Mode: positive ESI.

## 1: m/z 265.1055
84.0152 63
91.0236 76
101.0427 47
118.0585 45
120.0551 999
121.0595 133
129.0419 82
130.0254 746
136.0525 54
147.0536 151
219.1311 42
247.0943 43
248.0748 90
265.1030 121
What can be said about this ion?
Ranked ion formulas (unconfirmed): C10H13N6O3+ (58% of fragment height). Top candidate: [M+H]+ of C10H12N6O3. Under C10H13N6O3+: fragment formulas: 247.0943 C10H11N6O2+, 130.0254 C3H4N3O3+, 120.0551 C6H6N3+. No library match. Eluted at 100 s.

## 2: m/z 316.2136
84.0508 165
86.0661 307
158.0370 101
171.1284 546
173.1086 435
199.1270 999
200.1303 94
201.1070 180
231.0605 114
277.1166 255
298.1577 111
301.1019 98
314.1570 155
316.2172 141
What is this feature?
No confident formula. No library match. Eluted at 112 s.

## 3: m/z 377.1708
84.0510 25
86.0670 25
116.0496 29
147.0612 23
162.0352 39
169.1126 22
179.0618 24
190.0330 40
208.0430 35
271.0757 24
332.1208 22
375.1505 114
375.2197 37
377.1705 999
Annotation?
Fragments with one fitting formula: 116.0496 C8H6N+. No confident formula. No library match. Eluted at 98 s.

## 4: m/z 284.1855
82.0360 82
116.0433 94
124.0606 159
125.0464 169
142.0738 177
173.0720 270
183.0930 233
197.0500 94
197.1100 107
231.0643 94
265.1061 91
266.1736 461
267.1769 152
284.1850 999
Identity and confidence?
Precursor loses H2O to 266.1736. No confident formula. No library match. Eluted at 53 s.

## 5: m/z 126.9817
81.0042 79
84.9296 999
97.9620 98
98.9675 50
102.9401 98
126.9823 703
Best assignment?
Reads as inorganic or metal-containing ion. (p = 0.65). Eluted at 63 s.

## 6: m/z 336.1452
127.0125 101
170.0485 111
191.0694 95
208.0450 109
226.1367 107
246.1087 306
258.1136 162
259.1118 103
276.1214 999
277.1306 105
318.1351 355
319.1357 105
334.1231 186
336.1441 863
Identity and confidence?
Precursor loses C2H4O2 to 276.1214. Tentative composition C17H22NO6+. This scan alone may not settle the call. Eluted at 73 s.

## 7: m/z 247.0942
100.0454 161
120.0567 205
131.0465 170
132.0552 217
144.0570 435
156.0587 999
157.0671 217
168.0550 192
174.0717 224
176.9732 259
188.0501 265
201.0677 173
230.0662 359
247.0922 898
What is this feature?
Precursor loses NH3 to 230.0662. Fragments with one fitting formula: 168.0550 C10H6N3+, 132.0552 C7H6N3+. No confident formula. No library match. Eluted at 87 s.

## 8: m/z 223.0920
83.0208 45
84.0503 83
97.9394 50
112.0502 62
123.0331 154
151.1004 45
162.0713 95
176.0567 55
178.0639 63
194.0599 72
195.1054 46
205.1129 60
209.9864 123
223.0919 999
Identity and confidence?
Fragments with one fitting formula: 112.0502 C4H6N3O+. No confident formula. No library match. Eluted at 104 s.

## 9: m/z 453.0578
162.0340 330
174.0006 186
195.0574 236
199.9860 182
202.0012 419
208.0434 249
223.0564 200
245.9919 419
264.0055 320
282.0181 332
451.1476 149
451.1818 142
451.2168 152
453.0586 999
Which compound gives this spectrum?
Ranked ion formulas (unconfirmed): C11H20N4NaO10P2+ (71% of fragment height). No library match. Eluted at 98 s.

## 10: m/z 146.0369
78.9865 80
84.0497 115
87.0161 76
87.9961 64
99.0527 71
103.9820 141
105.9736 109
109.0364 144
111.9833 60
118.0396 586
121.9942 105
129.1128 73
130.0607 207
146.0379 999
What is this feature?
No confident formula. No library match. Eluted at 54 s.

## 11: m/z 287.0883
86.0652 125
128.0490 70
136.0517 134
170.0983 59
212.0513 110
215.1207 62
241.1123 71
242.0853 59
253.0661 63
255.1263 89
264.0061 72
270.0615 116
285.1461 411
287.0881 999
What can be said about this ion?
Precursor loses NH3 to 270.0615. Fragments with one fitting formula: 128.0490 C9H6N+. No confident formula. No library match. Eluted at 101 s.

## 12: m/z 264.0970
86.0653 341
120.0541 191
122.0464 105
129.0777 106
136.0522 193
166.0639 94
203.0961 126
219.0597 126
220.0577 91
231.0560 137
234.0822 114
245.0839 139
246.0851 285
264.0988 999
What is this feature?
Precursor loses H2O to 246.0851. No confident formula. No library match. Eluted at 83 s.

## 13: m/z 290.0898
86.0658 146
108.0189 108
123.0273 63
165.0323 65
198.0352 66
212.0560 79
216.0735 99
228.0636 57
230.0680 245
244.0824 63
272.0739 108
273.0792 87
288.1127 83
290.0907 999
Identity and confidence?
Precursor loses CH2O2 to 244.0824, C2H4O2 to 230.0680. Fragments with one fitting formula: 108.0189 C4H2N3O+. No confident formula. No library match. Eluted at 102 s.

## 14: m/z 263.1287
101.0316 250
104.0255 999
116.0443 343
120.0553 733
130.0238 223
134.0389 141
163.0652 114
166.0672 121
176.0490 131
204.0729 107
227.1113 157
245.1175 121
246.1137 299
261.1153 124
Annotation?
Precursor loses H2O to 245.1175. No confident formula. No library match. Eluted at 109 s.

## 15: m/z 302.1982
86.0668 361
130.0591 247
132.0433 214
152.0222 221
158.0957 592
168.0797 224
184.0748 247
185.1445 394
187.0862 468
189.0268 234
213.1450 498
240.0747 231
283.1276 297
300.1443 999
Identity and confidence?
No confident formula. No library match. Eluted at 49 s.

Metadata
Source: Homo sapiens
MS platform: maXis
Sample: treatment: storage in 95% ethanol; material: feces on swab
Title: 20200205 FecalKit LCMS Evaluation
MassIVE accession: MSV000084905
